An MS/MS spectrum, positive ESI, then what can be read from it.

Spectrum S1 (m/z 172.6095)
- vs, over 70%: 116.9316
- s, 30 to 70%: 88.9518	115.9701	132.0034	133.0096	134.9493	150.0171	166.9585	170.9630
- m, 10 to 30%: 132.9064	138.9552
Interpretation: Reads as inorganic or metal-containing ion. Eluted at 7.5 min.

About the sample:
Organism: Homo sapiens
MS platform: maXis
Study design: Mucus samples from cystic fibrosis patients (paired lung and sinus), non-CF sinusitis patients and healthy controls were profiled by LC-MS/MS. The design allows comparing sample site (lung vs sinus) within patients.
Preparation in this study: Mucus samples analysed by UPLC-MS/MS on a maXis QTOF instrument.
Sample: material: sinus mucus
Dataset: CF sinusitis samples
